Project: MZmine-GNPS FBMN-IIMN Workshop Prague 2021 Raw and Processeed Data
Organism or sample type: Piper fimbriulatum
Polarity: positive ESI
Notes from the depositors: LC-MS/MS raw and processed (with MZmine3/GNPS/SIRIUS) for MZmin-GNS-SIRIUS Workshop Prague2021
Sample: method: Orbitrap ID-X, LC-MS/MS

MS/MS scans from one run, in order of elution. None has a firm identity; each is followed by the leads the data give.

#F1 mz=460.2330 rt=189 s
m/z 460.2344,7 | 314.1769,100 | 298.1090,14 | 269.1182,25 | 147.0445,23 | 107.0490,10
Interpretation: The ion is C25H34NO7+. A better scan would help confirm this.

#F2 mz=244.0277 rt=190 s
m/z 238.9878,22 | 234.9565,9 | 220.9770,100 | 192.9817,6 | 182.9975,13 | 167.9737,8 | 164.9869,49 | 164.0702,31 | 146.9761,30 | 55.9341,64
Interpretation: Reads as inorganic or metal-containing ion.

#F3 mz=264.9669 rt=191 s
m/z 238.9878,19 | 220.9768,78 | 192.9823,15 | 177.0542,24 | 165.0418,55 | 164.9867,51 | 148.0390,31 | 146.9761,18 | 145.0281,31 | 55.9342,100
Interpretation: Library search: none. No formula scored well. Neutral losses: CO2 to 220.9768.

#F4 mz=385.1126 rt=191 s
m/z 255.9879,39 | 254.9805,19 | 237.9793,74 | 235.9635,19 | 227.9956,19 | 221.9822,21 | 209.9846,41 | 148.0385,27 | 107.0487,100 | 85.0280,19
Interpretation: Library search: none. No formula scored well. Low-mass fragments fit 107.0487 C7H7O+, 85.0280 C4H5O2+.

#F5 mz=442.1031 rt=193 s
m/z 442.1030,13 <C24H16N3O6+ (precursor)> | 425.1003,4 | 414.1085,9 <C23H16N3O5+> | 396.0977,3 | 293.0558,100 <C16H9N2O4+> | 265.0605,11 <C15H9N2O3+>
Interpretation: Best ion formula, uncertain: C24H16N3O6+.

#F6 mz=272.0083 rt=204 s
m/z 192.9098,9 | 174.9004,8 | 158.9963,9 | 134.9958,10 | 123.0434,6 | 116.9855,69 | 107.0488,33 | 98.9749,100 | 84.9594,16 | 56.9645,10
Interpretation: Reads as inorganic or metal-containing ion.

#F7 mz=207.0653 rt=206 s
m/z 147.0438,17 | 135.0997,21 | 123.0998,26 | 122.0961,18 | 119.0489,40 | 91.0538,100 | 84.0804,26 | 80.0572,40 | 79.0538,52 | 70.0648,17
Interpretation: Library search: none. No formula scored well. Neutral losses: C2H4O2 to 147.0438. Low-mass fragments fit 91.0538 C7H7+, 79.0538 C6H7+, 70.0648 C4H8N+. Commonly read as 91.0538 (benzyl or tropylium), 70.0648 (proline immonium), though other structures fit.

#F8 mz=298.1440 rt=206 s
m/z 192.1022,33 <C11H14NO2+> | 191.0944,100 <C11H13NO2+•> | 177.0789,7 | 176.0711,6 <C10H10NO2+> | 174.0918,4 <C11H12NO+> | 146.0966,3 | 146.0364,7 | 121.0649,7 <C8H9O+> | 107.0491,32 <C7H7O+> | 58.0651,11 <C3H8N+>
Interpretation: C18H20NO3+; most likely C18H20NO3 as [M]+. No structure assigned.
Ranked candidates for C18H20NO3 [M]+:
- C[N+]1(C)C=Cc2cc(O)c(O)cc2C1Cc1ccc(O)cc1, p=0.50
- none of these, p=0.50

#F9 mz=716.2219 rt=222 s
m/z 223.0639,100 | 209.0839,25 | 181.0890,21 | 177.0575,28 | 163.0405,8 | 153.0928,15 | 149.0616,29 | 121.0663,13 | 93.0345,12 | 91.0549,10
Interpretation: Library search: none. No formula scored well.

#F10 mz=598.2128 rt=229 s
m/z 417.7247,4 | 304.1178,42 <C16H18NO5+> | 194.9402,4 | 168.1017,43 <C9H14NO2+> | 151.0750,100 <C9H11O2+> | 137.0230,70 <C7H5O3+> | 115.0381,4 <C5H7O3+> | 103.9940,4 | 97.0282,5 <C5H5O2+> | 93.0310,3
Interpretation: Best ion formula, uncertain: C27H36NO14+.

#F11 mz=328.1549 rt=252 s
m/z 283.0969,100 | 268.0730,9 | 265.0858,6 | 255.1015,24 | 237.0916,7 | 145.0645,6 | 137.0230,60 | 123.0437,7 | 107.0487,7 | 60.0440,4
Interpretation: The ion is C19H22NO4+.

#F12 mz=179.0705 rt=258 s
m/z 132.9590,11 | 128.9503,11 | 114.9479,13 | 105.0330,100 <C7H5O+> | 95.0487,41 <C6H7O+> | 91.0540,10 <C7H7+> | 79.0538,40 <C6H7+> | 68.9426,9 | 57.0332,28 <C3H5O+> | 55.9341,47
Interpretation: C10H11O3+; most likely C10H10O3 as [M+H]+. No structure assigned.

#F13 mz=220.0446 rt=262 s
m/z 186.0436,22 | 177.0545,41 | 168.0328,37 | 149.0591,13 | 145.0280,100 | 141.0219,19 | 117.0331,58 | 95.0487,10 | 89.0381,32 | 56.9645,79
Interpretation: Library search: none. No formula scored well.

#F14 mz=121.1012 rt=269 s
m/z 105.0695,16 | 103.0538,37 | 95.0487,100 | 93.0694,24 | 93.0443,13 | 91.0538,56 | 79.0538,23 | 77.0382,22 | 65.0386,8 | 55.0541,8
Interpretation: The ion is C9H13+. Much of the strong signal is not assigned to this ion.

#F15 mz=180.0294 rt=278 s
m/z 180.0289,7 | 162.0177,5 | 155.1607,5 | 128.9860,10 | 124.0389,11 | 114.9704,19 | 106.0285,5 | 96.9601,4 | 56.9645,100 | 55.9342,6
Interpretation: Reads as inorganic or metal-containing ion.
